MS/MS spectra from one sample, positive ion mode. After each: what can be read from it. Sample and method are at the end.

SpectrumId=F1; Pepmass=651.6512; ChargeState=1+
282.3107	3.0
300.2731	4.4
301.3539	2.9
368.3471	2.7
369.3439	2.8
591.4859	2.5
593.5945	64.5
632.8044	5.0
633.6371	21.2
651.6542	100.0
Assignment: Likely inorganic or metal-containing ion. A better scan would help confirm this. tR 1438 s.

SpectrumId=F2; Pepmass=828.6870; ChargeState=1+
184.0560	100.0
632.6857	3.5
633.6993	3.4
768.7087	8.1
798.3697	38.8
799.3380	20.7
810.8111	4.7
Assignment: Composition C48H95NO7P+; not identified further. A better scan would help confirm this. tR 1450 s.

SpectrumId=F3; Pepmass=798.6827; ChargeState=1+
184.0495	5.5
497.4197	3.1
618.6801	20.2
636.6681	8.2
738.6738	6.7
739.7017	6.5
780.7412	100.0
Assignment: Composition C47H92NO8+; not identified further. A better scan would help confirm this. tR 1443 s.

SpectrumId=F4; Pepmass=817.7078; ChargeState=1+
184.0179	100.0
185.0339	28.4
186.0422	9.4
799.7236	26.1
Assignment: Best ion formula, uncertain: C47H96N2O6P+. What was isolated is the M+2 isotope of that ion. tR 1464 s.

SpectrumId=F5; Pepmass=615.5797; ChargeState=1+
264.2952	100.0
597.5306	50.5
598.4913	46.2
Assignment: Best ion formula, uncertain: C38H76N2NaO2+. Another ion of the same compound would help confirm this. tR 1439 s.

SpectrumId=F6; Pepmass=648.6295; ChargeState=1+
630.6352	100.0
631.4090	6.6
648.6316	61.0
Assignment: Composition C42H82NO3+; not identified further. A better scan would help confirm this. Some main peaks are unassigned, so the spectrum may be mixed. tR 1469 s.

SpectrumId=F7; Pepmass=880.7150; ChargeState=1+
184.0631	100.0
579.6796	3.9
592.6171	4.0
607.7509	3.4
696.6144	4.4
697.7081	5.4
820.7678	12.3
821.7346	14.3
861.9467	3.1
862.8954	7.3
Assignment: Best ion formula, uncertain: C52H99NO7P+. A better scan would help confirm this. tR 1458 s.

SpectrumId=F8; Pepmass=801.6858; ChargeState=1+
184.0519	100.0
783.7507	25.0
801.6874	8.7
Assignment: Best ion formula, uncertain: C46H94N2O6P+. tR 1441 s.

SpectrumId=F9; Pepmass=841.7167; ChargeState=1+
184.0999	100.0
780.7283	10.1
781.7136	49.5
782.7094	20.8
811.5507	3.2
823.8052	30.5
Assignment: Best ion formula, uncertain: C49H98N2O6P+. A better scan would help confirm this. tR 1450 s.

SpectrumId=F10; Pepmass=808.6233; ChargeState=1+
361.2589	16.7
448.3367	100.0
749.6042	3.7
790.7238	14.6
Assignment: Composition C47H87NO7P+; not identified further. A better scan would help confirm this. tR 1448 s.

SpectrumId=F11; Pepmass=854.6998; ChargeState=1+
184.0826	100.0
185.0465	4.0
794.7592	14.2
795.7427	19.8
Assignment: Best ion formula, uncertain: C50H97NO7P+. A better scan would help confirm this. tR 1443 s.

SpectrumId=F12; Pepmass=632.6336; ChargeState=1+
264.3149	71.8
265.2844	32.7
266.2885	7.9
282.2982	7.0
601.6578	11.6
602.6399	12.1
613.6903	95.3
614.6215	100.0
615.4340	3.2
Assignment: Composition C42H82NO2+; not identified further. A better scan would help confirm this. Some main peaks are unassigned, so the spectrum may be mixed. tR 1470 s.

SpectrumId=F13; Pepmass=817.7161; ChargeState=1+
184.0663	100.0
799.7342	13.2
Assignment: Composition C47H98N2O6P+; not identified further. A better scan would help confirm this. tR 1475 s.

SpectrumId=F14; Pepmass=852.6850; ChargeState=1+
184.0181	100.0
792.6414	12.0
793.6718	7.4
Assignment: Best ion formula, uncertain: C50H95NO7P+. A better scan would help confirm this. tR 1437 s.

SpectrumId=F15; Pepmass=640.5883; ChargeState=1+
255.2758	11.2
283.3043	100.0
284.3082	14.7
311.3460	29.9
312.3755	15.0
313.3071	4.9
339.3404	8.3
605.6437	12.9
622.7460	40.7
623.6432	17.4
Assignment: Best ion formula, uncertain: C39H78NO5+. Some main peaks are unassigned, so the spectrum may be mixed. tR 1461 s.

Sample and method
MS platform: LTQ Velos ETD
Study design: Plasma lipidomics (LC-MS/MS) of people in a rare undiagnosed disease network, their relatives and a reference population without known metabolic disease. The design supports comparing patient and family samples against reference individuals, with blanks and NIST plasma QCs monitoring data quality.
Run type: pooled QC
Method: LC-MS/MS lipidomics positive mode
Title: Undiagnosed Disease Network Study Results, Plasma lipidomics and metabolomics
